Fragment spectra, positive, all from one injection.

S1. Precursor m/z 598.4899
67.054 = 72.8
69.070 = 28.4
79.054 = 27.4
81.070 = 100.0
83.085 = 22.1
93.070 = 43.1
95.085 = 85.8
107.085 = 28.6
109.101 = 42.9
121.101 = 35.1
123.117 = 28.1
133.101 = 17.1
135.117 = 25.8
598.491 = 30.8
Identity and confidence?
Tentative composition C39H65O4+. tR 1347 s. Collision energy 27.5.

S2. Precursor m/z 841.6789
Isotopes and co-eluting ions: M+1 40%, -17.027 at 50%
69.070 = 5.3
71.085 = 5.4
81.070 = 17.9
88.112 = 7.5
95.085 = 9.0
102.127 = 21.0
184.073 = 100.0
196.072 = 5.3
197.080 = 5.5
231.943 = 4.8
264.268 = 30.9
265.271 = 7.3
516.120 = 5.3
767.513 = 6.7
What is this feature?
Low-mass fragments fit 102.127 C6H16N+, 95.085 C7H11+, 88.112 C5H14N+, 81.070 C6H9+, 71.085 C5H11+, 69.070 C5H9+. No formula scored well. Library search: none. tR 1347 s. Collision energy 27.5.

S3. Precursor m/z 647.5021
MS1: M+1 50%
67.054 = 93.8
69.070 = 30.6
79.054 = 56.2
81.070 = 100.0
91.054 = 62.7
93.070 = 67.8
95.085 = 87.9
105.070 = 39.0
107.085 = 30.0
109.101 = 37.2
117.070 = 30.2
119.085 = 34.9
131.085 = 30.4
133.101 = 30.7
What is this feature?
C43H67O4+; most likely C43H68O5 as [M+H-H2O]+. No structure assigned. (p = 0.88). tR 1349 s. Collision energy 27.5.
Fragment ions: 67.054 = C5H7+; 69.070 = C5H9+; 79.054 = C6H7+; 81.070 = C6H9+; 91.054 = C7H7+; 93.070 = C7H9+; 95.085 = C7H11+; 105.070 = C8H9+; 107.085 = C8H11+; 109.101 = C8H13+; 117.070 = C9H9+; 119.085 = C9H11+; 131.085 = C10H11+; 133.101 = C10H13+

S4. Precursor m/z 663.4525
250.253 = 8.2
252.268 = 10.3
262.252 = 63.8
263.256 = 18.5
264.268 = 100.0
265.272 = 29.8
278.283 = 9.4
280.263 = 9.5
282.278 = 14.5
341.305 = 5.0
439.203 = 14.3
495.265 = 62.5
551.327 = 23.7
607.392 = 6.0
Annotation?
Tentative composition C42H64O4P+. This scan alone may not settle the call. Much of the strong signal is not assigned to this ion. The spectrum may be mixed. tR 1350 s. Collision energy 27.5.

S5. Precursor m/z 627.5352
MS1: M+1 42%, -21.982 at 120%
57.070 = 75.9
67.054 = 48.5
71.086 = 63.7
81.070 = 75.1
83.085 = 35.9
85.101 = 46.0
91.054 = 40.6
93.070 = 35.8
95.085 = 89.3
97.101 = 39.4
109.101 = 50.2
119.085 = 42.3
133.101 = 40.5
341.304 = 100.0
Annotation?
Tentative composition C41H71O4+. (p = 0.51). tR 1350 s. Collision energy 27.5.
Fragment ions: 57.070 = C4H9+; 67.054 = C5H7+; 71.086 = C5H11+; 81.070 = C6H9+; 83.085 = C6H11+; 85.101 = C6H13+; 91.054 = C7H7+; 93.070 = C7H9+; 95.085 = C7H11+; 97.101 = C7H13+; 109.101 = C8H13+; 119.085 = C9H11+; 133.101 = C10H13+; 341.304 = C21H41O3+

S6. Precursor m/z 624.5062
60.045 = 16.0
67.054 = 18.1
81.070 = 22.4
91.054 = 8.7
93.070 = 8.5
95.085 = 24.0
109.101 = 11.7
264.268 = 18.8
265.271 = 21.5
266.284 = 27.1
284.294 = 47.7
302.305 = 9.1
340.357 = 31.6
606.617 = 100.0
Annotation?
Low-mass fragments fit 109.101 C8H13+, 95.085 C7H11+, 93.070 C7H9+, 91.054 C7H7+, 81.070 C6H9+, 67.054 C5H7+, 60.045 C2H6NO+. No formula scored well. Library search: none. The spectrum may be mixed. tR 1351 s. Collision energy 27.5.

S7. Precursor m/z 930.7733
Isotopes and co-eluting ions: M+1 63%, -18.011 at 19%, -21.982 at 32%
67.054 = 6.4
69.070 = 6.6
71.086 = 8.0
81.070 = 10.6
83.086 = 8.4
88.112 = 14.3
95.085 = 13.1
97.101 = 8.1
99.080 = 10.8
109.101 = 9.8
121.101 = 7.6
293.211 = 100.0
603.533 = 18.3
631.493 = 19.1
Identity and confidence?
Tentative composition C57H104NO8+. tR 1351 s. Collision energy 27.5.
Fragment ions: 67.054 = C5H7+; 69.070 = C5H9+; 71.086 = C5H11+; 81.070 = C6H9+; 83.086 = C6H11+; 95.085 = C7H11+; 97.101 = C7H13+; 99.080 = C6H11O+; 109.101 = C8H13+; 121.101 = C9H13+; 293.211 = C18H29O3+; 603.533 = C39H71O4+; 631.493 = C39H67O6+

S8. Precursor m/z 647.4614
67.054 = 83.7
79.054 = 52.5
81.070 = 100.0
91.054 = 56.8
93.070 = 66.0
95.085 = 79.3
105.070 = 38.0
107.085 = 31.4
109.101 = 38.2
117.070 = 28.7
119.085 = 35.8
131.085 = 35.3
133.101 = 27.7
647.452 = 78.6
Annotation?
Ranked ion formulas (unconfirmed): C37H63N2O7+ (97% of fragment height); C35H68O8P+ (97% of fragment height). Under C37H63N2O7+: main product ions: 133.101 C10H13+, 131.085 C10H11+, 119.085 C9H11+, 117.070 C9H9+, 109.101 C8H13+, 107.085 C8H11+, 105.070 C8H9+, 95.085 C7H11+, 93.070 C7H9+, 91.054 C7H7+, 81.070 C6H9+, 79.054 C6H7+, 67.054 C5H7+. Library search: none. The spectrum may be mixed. tR 1351 s. Collision energy 27.5.

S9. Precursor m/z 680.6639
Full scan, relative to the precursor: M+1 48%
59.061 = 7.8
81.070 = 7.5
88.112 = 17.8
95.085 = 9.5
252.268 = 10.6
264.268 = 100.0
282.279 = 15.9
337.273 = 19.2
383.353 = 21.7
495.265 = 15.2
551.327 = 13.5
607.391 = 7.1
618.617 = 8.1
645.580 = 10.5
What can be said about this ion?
Low-mass fragments fit 95.085 C7H11+, 88.112 C5H14N+, 81.070 C6H9+, 59.061 C2H7N2+. Ranked ion formulas (unconfirmed): C42H86N3O3+ (77% of fragment height). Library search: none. tR 1352 s. Collision energy 27.5.

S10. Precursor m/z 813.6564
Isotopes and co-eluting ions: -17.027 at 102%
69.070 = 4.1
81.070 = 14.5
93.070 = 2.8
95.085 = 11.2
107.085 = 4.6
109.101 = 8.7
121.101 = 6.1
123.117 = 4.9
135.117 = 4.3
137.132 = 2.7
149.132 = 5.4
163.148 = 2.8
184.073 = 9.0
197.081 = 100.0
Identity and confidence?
Low-mass fragments fit 149.132 C11H17+, 121.101 C9H13+, 109.101 C8H13+, 95.085 C7H11+, 81.070 C6H9+. No formula scored well. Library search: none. tR 1352 s. Collision energy 27.5.

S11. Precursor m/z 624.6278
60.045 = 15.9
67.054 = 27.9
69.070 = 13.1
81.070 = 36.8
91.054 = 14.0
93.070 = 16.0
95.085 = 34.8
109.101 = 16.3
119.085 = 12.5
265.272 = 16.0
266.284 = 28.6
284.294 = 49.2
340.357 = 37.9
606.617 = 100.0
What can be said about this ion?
Likely the lipid Cer 40:0;O2 (C40H81NO3, [M+H]+). (p = 0.77) The spectrum may be mixed. tR 1352 s. Collision energy 27.5.
Fragment ions: 60.045 = C2H6NO+; 67.054 = C5H7+; 69.070 = C5H9+; 81.070 = C6H9+; 91.054 = C7H7+; 93.070 = C7H9+; 95.085 = C7H11+; 109.101 = C8H13+; 119.085 = C9H11+; 266.284 = C18H36N+; 284.294 = C18H38NO+; 340.357 = C22H46NO+; 606.617 = C40H80NO2+ loss of H2O

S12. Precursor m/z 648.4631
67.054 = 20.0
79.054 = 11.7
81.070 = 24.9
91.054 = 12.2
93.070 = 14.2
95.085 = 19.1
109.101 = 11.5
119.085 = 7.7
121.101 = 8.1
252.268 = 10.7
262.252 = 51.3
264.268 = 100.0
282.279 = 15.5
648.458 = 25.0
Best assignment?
Low-mass fragments fit 121.101 C9H13+, 119.085 C9H11+, 109.101 C8H13+, 95.085 C7H11+, 93.070 C7H9+, 91.054 C7H7+, 81.070 C6H9+, 79.054 C6H7+, 67.054 C5H7+. Ranked ion formulas (unconfirmed): C41H62NO5+ (100% of fragment height). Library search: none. The spectrum may be mixed. tR 1353 s. Collision energy 27.5.

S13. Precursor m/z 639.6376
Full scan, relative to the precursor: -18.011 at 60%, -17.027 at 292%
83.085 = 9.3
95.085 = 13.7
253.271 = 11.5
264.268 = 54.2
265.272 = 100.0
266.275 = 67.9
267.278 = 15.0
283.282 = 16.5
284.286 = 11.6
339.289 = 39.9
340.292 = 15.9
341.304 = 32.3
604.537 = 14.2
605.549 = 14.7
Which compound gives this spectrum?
Tentative composition C40H83N2O3+. This ion alone may not settle the call. Much of the strong signal is not assigned to this ion. tR 1353 s. Collision energy 27.5.

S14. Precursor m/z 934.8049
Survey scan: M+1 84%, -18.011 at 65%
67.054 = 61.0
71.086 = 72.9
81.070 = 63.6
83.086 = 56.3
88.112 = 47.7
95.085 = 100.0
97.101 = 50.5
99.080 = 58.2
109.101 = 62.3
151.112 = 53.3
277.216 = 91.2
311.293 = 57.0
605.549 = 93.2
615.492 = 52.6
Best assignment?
Low-mass fragments fit 151.112 C10H15O+, 109.101 C8H13+, 99.080 C6H11O+, 97.101 C7H13+, 95.085 C7H11+, 88.112 C5H14N+, 83.086 C6H11+, 81.070 C6H9+, 71.086 C5H11+, 67.054 C5H7+. No formula scored well. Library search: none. tR 1353 s. Collision energy 27.5.

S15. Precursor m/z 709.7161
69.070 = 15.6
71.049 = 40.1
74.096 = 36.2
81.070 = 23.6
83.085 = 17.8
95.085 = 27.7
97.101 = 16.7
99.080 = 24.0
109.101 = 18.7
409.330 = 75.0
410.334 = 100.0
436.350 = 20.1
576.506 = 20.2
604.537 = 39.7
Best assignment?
Low-mass fragments fit 109.101 C8H13+, 99.080 C6H11O+, 97.101 C7H13+, 95.085 C7H11+, 83.085 C6H11+, 81.070 C6H9+, 74.096 C4H12N+, 71.049 C4H7O+, 69.070 C5H9+. No formula scored well. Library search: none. The spectrum may be mixed. tR 1353 s. Collision energy 27.5.

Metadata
Acquired on: Thermo Q Exactive Orbitrap
Run type: pooled QC
Method: positive mode
Sample metadata: chromatography: Reversed phase; Imtakt Cadenza CD-C18 (150 x 2.1mm, 3um); genotype: CHCHD10 S55L Het; treatment: High Fat Diet
Dataset: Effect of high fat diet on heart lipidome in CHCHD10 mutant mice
